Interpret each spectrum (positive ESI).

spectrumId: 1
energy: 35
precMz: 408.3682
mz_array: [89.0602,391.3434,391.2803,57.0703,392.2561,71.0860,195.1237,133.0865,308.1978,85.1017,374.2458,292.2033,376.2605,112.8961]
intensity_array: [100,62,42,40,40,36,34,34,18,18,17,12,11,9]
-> Ion C22H50NO5+, likely [M+NH4]+ of C22H46O5; structure open. Class: Organooxygen compounds. Estimated probability 0.90. RT 1.1 min.
Ranked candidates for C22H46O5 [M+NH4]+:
- 2-[2-[2-(2-tetradecoxyethoxy)ethoxy]ethoxy]ethanol, CCCCCCCCCCCCCCOCCOCCOCCOCCO: 0.52
- not listed: 0.48
Annotated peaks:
- 57.0703: C4H9+
- 71.0860: C5H11+
- 85.1017: C6H13+
- 195.1237: C8H19O5+
- 391.3434: C22H47O5+ loss of NH3

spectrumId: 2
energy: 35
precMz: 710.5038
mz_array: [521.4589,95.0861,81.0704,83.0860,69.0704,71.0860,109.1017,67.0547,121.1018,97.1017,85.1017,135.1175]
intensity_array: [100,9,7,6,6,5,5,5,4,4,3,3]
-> Ranked ion formulas (unconfirmed): C36H72NO12+ (97% of fragment height). RT 1.0 min.

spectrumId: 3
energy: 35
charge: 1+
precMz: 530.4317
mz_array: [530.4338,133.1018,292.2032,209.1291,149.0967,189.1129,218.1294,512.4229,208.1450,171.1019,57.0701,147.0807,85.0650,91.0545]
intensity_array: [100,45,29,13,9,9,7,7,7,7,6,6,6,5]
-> Losses from the precursor: H2O to 512.4229. Ranked ion formulas (unconfirmed): C32H56N3O3+ (91% of fragment height). The first would be C32H55N3O3 as [M+H]+. Assuming C32H56N3O3+: peaks explained: 512.4229 C32H54N3O2+, 292.2032 C16H26N3O2+, 218.1294 C12H16N3O+, 209.1291 C11H17N2O2+, 208.1450 C11H18N3O+, 171.1019 C9H15O3+, 149.0967 C10H13O+, 147.0807 C10H11O+, 133.1018 C10H13+, 91.0545 C7H7+, 85.0650 C5H9O+, 57.0701 C4H9+. RT 1.1 min.

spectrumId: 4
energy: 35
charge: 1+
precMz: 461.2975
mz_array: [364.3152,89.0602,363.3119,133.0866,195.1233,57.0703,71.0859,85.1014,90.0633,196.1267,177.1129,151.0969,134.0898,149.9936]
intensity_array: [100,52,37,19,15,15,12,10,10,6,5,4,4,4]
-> Ion formula C20H46NO8S+; adduct and structure open. Class: Organic sulfuric acids and derivatives. The selected precursor is its M+1 isotope peak. Estimated probability 0.97. RT 1.0 min.

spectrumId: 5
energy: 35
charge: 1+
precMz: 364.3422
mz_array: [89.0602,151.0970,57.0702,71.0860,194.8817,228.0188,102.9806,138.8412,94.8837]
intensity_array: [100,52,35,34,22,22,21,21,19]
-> [M+NH4]+ of C20H42O4; a weak lead is 2-[2-(2-tetradecoxyethoxy)ethoxy]ethanol, CCCCCCCCCCCCCCOCCOCCOCCO or something close to it. Estimated probability 0.59. RT 0.9 min.
Ranked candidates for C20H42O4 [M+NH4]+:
- 2-[2-(2-tetradecoxyethoxy)ethoxy]ethanol, CCCCCCCCCCCCCCOCCOCCOCCO: 0.59
- not listed: 0.41
Annotated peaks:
- 57.0702: C4H9+
- 71.0860: C5H11+
- 151.0970: C6H15O4+

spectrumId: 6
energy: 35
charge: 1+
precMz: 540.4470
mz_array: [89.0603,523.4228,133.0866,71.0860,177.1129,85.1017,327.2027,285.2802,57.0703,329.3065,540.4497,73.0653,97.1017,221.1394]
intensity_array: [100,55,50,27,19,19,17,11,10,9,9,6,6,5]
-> [M+NH4]+ of C28H58O8; a weak lead is CCCCCCCCCCCCCCOCCOCCOCCOCCOCCOCCOCCO or something close to it. Class: Organooxygen compounds. Estimated probability 0.51. RT 1.1 min.
Ranked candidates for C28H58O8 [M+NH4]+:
- CCCCCCCCCCCCCCOCCOCCOCCOCCOCCOCCOCCO: 0.34
- not listed: 0.66
Annotated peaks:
- 57.0703: C4H9+
- 71.0860: C5H11+
- 73.0653: C4H9O+
- 85.1017: C6H13+
- 97.1017: C7H13+
- 285.2802: C18H37O2+
- 327.2027: C14H31O8+
- 523.4228: C28H59O8+ loss of NH3
- 540.4497: C28H62NO8+ (precursor)

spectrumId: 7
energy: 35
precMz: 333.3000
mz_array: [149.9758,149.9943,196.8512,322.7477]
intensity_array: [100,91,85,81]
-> Ion formula probably C19H41O4+. This scan alone may not settle the call. Much of the strong signal is not assigned to this ion. RT 0.9 min.

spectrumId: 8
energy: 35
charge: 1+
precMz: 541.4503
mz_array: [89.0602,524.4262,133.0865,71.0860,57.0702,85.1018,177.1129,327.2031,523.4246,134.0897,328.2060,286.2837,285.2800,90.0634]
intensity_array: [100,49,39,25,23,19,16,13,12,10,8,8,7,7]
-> [M+NH4]+ of C28H58O8; a weak lead is CCCCCCCCCCCCCCOCCOCCOCCOCCOCCOCCOCCO or something close to it. Class: Organooxygen compounds. The selected precursor is its M+1 isotope peak. Estimated probability 0.55. RT 1.2 min.

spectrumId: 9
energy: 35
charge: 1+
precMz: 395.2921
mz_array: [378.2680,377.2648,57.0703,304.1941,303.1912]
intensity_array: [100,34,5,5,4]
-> Losses from the precursor: NH3 to 378.2680. RT 1.1 min.

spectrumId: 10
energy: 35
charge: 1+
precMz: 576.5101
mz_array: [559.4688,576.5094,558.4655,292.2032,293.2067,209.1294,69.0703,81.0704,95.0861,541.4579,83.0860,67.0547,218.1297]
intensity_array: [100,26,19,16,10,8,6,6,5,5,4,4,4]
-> Not annotated. The spectrum may be mixed. RT 1.0 min.

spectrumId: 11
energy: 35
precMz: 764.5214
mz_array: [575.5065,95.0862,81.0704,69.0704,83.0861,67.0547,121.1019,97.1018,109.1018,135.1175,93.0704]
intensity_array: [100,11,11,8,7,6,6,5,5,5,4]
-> Ion formula probably C43H75NO8P+. Estimated probability 0.53. RT 1.0 min.
Annotated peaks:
- 67.0547: C5H7+
- 69.0704: C5H9+
- 81.0704: C6H9+
- 83.0861: C6H11+
- 95.0862: C7H11+
- 97.1018: C7H13+
- 109.1018: C8H13+
- 121.1019: C9H13+
- 135.1175: C10H15+
- 575.5065: C37H67O4+ loss of C6H8NO4P

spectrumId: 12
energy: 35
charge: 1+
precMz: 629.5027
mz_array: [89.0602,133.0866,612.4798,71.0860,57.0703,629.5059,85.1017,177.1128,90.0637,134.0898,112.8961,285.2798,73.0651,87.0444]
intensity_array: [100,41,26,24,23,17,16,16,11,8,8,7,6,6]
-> Ion C32H70NO10+, likely [M+NH4]+ of C32H66O10; structure open. The selected precursor is its M+1 isotope peak. Estimated probability 0.92. RT 1.2 min.

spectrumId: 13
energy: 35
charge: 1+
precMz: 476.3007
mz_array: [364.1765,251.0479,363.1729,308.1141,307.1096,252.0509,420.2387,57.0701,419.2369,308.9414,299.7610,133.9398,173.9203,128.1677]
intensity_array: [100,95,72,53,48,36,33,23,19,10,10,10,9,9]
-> Ion formula C28H44O4P+; adduct and structure open. The selected precursor is its M+1 isotope peak. RT 0.9 min.

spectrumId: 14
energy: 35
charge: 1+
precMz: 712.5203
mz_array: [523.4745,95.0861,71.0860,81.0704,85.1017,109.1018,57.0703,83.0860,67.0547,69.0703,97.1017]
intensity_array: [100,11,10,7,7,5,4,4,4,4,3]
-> Ranked ion formulas (unconfirmed): C36H74NO12+ (94% of fragment height). RT 1.0 min.

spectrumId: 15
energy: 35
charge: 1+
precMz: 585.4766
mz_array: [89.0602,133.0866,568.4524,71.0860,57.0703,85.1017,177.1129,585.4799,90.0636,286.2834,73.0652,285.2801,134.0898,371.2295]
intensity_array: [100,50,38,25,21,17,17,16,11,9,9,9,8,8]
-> [M+NH4]+ of C30H62O9; a weak lead is CCCCCCCCCCCCCCOCCOCCOCCOCCOCCOCCOCCOCCO or something close to it. Class: Organooxygen compounds. The selected precursor is its M+1 isotope peak. Estimated probability 0.66. RT 1.2 min.

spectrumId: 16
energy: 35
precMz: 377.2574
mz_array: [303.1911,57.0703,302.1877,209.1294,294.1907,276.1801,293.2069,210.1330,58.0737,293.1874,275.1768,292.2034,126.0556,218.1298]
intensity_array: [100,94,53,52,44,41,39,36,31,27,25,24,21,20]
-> Not annotated. The spectrum may be mixed. RT 1.1 min.

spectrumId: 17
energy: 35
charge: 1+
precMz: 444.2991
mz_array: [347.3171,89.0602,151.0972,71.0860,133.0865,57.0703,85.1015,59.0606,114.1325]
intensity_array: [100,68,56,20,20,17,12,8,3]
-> [M+NH4]+ of C20H42O7S; a weak lead is 2-[2-(2-tetradecoxyethoxy)ethoxy]ethyl hydrogen sulfate, CCCCCCCCCCCCCCOCCOCCOCCOS(=O)(=O)O or something close to it. Class: Organic sulfuric acids and derivatives. Estimated probability 0.70. RT 0.9 min.
Ranked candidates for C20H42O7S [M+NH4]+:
- 2-[2-(2-tetradecoxyethoxy)ethoxy]ethyl hydrogen sulfate, CCCCCCCCCCCCCCOCCOCCOCCOS(=O)(=O)O: 0.70
- not listed: 0.30
Annotated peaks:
- 57.0703: C4H9+
- 71.0860: C5H11+
- 85.1015: C6H13+
- 89.0602: C4H9O2+
- 133.0865: C6H13O3+
- 151.0972: C6H15O4+
- 347.3171: C20H43O4+ loss of H3NO3S

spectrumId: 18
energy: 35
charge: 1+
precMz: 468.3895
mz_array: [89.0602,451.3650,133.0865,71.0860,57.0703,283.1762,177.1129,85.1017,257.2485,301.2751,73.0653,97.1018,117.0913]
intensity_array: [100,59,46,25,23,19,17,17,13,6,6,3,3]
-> [M+NH4]+ of C24H50O7; a weak lead is Hexaethylene glycol monododecyl ether, CCCCCCCCCCCCOCCOCCOCCOCCOCCOCCO or something close to it. Class: Organooxygen compounds. Estimated probability 0.57. RT 1.1 min.
Ranked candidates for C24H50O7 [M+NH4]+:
- Hexaethylene glycol monododecyl ether, CCCCCCCCCCCCOCCOCCOCCOCCOCCOCCO: 0.57
- not listed: 0.43
Annotated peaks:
- 57.0703: C4H9+
- 71.0860: C5H11+
- 73.0653: C4H9O+
- 85.1017: C6H13+
- 257.2485: C16H33O2+
- 283.1762: C12H27O7+ loss of C12H27N
- 451.3650: C24H51O7+ loss of NH3

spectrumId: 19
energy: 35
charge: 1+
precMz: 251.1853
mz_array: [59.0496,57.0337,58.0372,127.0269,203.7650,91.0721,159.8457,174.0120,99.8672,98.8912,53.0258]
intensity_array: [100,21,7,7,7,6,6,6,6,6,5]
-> Tentatively Tetrapropylene glycol, CC(O)COC(C)COC(C)COC(C)CO (C12H26O5, [M+H]+). Class: Organooxygen compounds. Estimated probability 0.65. RT 0.8 min.
Ranked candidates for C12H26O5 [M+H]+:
- Tetrapropylene glycol, CC(O)COC(C)COC(C)COC(C)CO: 0.65
- CC(O)COC(C)COCC(C)OCC(C)O: 0.03
- not listed: 0.32
Annotated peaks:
- 57.0337: C3H5O+ loss of C9H22O4
- 59.0496: C3H7O+ loss of C9H20O4

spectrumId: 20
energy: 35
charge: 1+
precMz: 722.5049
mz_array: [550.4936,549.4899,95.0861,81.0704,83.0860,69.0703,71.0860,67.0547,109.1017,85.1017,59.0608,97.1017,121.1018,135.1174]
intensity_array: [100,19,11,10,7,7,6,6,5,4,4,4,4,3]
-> Ion formula C38H74O10P+; adduct and structure open. The selected precursor is its M+1 isotope peak. The spectrum may be mixed. RT 1.0 min.

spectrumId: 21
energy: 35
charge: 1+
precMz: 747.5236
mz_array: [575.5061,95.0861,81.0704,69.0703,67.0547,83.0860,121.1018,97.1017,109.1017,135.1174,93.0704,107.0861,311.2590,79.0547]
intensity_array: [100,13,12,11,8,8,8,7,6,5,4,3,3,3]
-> Ranked ion formulas (unconfirmed): C40H75O12+ (100% of fragment height). RT 1.0 min.

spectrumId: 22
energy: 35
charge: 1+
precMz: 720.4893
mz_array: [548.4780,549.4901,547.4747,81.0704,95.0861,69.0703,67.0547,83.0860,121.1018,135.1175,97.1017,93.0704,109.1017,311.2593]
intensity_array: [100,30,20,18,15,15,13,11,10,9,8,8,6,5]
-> Ion formula C38H72O10P+; adduct and structure open. Class: Glycerophospholipids. The selected precursor is its M+1 isotope peak. Estimated probability 0.96. The spectrum may be mixed. RT 1.0 min.

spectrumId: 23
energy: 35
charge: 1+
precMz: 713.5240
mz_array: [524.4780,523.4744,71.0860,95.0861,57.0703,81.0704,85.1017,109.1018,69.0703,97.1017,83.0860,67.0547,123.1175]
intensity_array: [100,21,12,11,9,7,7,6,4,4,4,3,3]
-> No annotation. RT 1.0 min.

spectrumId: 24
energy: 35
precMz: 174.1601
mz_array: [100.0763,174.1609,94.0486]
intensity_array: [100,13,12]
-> Ion C8H20N3O+, likely [M+H]+ of C8H19N3O; structure open. This scan alone may not settle the call. Estimated probability 0.91. RT 0.8 min.
Ranked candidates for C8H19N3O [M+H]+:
- N-[3-(3-aminopropylamino)propyl]acetamide, CC(=O)NCCCNCCCN: 0.13
- not listed: 0.87
Annotated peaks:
- 100.0763: C5H10NO+ loss of C3H10N2
- 174.1609: C8H20N3O+ (precursor)

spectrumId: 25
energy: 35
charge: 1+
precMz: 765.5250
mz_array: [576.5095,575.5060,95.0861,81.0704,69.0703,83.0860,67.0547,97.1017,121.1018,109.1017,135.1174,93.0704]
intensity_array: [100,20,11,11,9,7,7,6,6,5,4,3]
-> Unknown. RT 1.0 min.

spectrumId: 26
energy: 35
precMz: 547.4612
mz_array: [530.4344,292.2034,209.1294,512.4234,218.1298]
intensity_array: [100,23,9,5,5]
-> Ion C32H59N4O3+, likely [M+NH4]+ of C32H55N3O3; structure open. Estimated probability 0.82. RT 1.0 min.
Ranked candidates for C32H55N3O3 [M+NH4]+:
- CCCCCCCCCCCCCCCC(=O)Nc1cc(NC(=O)C(C)(C)C)cc(NC(=O)C(C)(C)C)c1 (in silico): 0.18
- not listed: 0.82
Annotated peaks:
- 209.1294: C11H17N2O2+
- 218.1298: C12H16N3O+
- 292.2034: C16H26N3O2+
- 512.4234: C32H54N3O2+ loss of H2O + NH3
- 530.4344: C32H56N3O3+ loss of NH3

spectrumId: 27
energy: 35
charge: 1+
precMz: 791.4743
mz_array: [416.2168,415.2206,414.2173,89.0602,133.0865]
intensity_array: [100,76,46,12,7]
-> Unassigned. RT 1.2 min.

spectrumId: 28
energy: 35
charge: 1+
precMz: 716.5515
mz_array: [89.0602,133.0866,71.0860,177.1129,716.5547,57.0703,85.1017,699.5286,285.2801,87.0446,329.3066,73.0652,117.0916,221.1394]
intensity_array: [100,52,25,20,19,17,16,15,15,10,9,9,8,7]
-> [M+NH4]+ of C36H74O12; a weak lead is CCCCCCCCCCCCCCOCCOCCOCCOCCOCCOCCOCCOCCOCCOCCOCCO or something close to it. Class: Organooxygen compounds. Estimated probability 0.55. RT 1.2 min.
Ranked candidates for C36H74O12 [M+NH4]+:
- CCCCCCCCCCCCCCOCCOCCOCCOCCOCCOCCOCCOCCOCCOCCOCCO: 0.55
- not listed: 0.45
Annotated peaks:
- 57.0703: C4H9+
- 71.0860: C5H11+
- 73.0652: C4H9O+
- 85.1017: C6H13+
- 87.0446: C4H7O2+
- 89.0602: C4H9O2+
- 117.0916: C6H13O2+
- 133.0866: C6H13O3+
- 177.1129: C8H17O4+
- 221.1394: C10H21O5+
- 285.2801: C18H37O2+
- 329.3066: C20H41O3+
- 699.5286: C36H75O12+ loss of NH3
- 716.5547: C36H78NO12+ (precursor)

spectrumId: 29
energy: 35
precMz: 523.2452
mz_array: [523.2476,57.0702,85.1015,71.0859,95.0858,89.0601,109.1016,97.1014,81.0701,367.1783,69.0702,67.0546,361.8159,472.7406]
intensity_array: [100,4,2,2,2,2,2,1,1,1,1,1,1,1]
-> Tentatively CCCc1ccc(C2OC(C(O)CO)C3OC(c4ccc(CCC)cc4)OC(CCC)C3O2)cc1 (C29H40O6, [M+K]+). This ion alone may not settle the call. Estimated probability 0.58. RT 1.1 min.
Annotated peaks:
- 57.0702: C4H9+
- 67.0546: C5H7+
- 69.0702: C5H9+
- 71.0859: C5H11+
- 81.0701: C6H9+
- 85.1015: C6H13+
- 95.0858: C7H11+
- 97.1014: C7H13+
- 109.1016: C8H13+
- 523.2476: C29H40KO6+ (precursor)

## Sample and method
Organism or sample type: Vibrio cholerae
Acquired on: Thermo Fusion Orbitrap
Strain: N16961 background
Method: hilic pos
Material: bacterial cells
Sample: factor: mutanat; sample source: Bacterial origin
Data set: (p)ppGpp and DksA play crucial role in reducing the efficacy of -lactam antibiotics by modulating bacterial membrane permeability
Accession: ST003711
